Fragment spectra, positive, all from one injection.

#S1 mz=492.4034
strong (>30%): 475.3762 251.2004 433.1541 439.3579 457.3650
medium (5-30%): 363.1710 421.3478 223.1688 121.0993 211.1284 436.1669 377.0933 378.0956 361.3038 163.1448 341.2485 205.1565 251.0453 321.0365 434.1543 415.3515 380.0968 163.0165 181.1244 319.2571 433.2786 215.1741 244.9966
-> Losses from the precursor: NH3 to 475.3762, H2O + NH3 to 457.3650. Best ion formula, uncertain: C30H54NO4+. This scan alone may not settle the call. Elutes at 128 s.

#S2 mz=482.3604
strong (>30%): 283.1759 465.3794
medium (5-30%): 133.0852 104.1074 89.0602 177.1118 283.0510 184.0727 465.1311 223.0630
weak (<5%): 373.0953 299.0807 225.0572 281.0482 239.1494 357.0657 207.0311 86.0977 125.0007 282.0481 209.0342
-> Main product ions: 184.0727 C5H15NO4P+, 104.1074 C5H14NO+. Best ion formula, uncertain: C24H53NO6P+. Elutes at 130 s.

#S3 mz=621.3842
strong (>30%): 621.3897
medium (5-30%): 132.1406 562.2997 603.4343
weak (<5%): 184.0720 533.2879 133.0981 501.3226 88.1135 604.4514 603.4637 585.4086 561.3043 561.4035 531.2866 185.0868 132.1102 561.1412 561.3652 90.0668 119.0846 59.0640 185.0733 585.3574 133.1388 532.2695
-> Losses from the precursor: HCl to 585.4086, C2H4O2 to 561.3652. No confident formula. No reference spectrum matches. Elutes at 132 s.

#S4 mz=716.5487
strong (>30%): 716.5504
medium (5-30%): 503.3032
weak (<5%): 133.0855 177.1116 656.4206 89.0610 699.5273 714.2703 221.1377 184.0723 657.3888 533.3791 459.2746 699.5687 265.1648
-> [M+NH4]+ of C36H74O12; a weak lead is CCCCCCCCCCCCCCOCCOCCOCCOCCOCCOCCOCCOCCOCCOCCOCCO or something close to it. Class: Organooxygen compounds. This scan alone may not settle the call. Elutes at 132 s.
Ranked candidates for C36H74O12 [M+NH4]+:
  CCCCCCCCCCCCCCOCCOCCOCCOCCOCCOCCOCCOCCOCCOCCOCCO (56%)
  other (44%)

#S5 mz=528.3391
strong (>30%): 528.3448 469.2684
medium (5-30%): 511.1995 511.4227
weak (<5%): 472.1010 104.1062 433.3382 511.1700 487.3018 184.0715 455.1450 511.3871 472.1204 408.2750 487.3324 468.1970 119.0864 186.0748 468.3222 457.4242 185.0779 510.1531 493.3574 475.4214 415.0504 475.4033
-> Losses from the precursor: C3H9N to 469.2684. Best ion formula, uncertain: C26H52NNaO6P+. This ion alone may not settle the call. Elutes at 134 s.

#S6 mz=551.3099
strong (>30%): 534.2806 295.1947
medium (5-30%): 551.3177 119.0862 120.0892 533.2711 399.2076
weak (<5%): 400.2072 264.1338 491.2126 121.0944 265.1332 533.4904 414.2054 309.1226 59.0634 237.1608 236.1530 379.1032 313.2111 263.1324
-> Small ions: 119.0862 C9H11+. Formula candidates: C33H41F2N2O3+ (83% of fragment height); C27H43N4O8+ (79% of fragment height). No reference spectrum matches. Elutes at 134 s.

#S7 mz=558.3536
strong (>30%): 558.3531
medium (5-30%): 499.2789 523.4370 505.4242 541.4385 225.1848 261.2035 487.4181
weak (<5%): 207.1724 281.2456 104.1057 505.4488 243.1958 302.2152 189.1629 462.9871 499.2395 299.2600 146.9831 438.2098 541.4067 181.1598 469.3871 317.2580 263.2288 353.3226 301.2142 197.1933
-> Losses from the precursor: C3H9N to 499.2789. Tentatively the lipid LPC 19:1 (C27H54NO7P, [M+Na]+). Elutes at 134 s.

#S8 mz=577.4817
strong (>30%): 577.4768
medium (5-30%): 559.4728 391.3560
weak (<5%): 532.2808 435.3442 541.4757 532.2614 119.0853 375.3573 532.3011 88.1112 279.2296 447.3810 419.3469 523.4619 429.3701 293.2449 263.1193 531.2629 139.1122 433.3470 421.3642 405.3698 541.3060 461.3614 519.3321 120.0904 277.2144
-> Losses from the precursor: H2O to 559.4728. Small ions: 119.0853 C9H11+, 88.1112 C5H14N+. No confident formula. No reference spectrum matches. Elutes at 134 s.

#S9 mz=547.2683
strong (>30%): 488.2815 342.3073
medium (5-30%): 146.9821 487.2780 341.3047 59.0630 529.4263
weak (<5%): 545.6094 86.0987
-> Best ion formula, uncertain: C25H45N2O7P2+. This ion alone may not settle the call. Elutes at 136 s.

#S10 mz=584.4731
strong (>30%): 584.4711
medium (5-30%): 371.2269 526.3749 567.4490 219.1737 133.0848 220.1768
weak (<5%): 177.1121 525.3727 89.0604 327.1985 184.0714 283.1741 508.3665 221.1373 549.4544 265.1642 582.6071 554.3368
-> Losses from the precursor: NH3 to 567.4490. Fragment formulas: 567.4490 C30H63O9+, 371.2269 C16H35O9+, 219.1737 C15H23O+, 133.0848 C6H13O3+. [M+NH4]+ of C30H62O9; a weak lead is CCCCCCCCCCCCCCOCCOCCOCCOCCOCCOCCOCCOCCO or something close to it. Class: Organooxygen compounds. Elutes at 146 s.
Ranked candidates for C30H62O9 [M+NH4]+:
  CCCCCCCCCCCCCCOCCOCCOCCOCCOCCOCCOCCOCCO (39%)
  CCCCCCCCCCCCC(C)OCCOCCOCCOCCOCCOCCOCCOCCO (in silico) (5%)
  other (56%)

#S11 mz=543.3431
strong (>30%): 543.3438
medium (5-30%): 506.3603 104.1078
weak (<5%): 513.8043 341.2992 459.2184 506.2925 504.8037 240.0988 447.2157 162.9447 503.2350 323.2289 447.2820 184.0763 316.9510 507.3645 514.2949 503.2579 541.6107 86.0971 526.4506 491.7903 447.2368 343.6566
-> Small ions: 104.1078 C5H14NO+, 86.0971 C5H12N+. No confident formula. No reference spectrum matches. Elutes at 148 s.

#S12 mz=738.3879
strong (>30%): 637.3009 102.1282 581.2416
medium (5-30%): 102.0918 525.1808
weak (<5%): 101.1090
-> Small ions: 102.1282 C6H16N+, 102.0918 C5H12NO+. No confident formula. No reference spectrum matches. Elutes at 164 s.

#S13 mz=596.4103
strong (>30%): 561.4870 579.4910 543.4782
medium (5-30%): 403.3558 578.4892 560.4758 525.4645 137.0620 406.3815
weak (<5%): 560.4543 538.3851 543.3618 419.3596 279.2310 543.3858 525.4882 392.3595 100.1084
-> Best ion formula, uncertain: C33H58NO8+. This scan alone may not settle the call. Some main peaks are unassigned, so the spectrum may be mixed. Elutes at 171 s.

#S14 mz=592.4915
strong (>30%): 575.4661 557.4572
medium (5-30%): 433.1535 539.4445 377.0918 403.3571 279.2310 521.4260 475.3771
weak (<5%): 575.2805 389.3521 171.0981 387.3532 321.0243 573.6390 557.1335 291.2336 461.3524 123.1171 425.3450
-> Losses from the precursor: NH3 to 575.4661, H2O + NH3 to 557.4572. Assigned ions: 575.4661 C36H63O5+, 557.4572 C36H61O4+, 539.4445 C36H59O3+, 403.3571 C27H47O2+. Likely formula C36H62O5 ([M+NH4]+, ion C36H66NO5+). Elutes at 174 s.

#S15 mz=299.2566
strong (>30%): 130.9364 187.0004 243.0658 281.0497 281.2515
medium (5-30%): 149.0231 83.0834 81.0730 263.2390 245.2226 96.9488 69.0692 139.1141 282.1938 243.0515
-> Composition C18H35O3+; not identified further. This scan alone may not settle the call. Some main peaks are unassigned, so the spectrum may be mixed. Elutes at 175 s.

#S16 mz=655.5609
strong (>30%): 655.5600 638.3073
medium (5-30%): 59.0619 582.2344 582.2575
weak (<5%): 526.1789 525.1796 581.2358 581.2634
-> Composition C38H75N2O6+; not identified further. This ion alone may not settle the call. Elutes at 177 s.

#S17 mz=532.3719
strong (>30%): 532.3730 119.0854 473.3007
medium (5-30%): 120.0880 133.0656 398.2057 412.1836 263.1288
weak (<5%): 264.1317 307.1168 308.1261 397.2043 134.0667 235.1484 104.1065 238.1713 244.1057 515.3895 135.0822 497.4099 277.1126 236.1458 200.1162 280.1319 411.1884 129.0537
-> Losses from the precursor: C3H9N to 473.3007. Small ions: 119.0854 C9H11+, 104.1065 C5H14NO+. No confident formula. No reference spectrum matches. Elutes at 179 s.

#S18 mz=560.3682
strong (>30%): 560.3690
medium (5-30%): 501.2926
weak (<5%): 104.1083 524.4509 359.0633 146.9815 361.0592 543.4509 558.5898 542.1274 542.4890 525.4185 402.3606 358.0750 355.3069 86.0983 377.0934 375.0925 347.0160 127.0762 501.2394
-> Losses from the precursor: C3H9N to 501.2926. Tentatively the lipid LPC 19:0 (C27H56NO7P, [M+Na]+). This ion alone may not settle the call. Elutes at 179 s.

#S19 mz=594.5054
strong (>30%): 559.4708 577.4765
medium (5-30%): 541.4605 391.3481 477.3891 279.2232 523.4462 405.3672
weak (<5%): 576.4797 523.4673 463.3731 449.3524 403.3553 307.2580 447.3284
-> Losses from the precursor: NH3 to 577.4765, H2O + NH3 to 559.4708. Formula candidates: C34H69NNaO5+ (72% of fragment height). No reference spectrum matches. Elutes at 180 s.

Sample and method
Run details: method: QTOF positive mode; material: pooled human plasma standard; run type: standard
Data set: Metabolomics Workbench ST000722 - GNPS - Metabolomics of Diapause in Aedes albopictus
Tags: Metabolomics Workbench, ST000722, MS analysis
Repository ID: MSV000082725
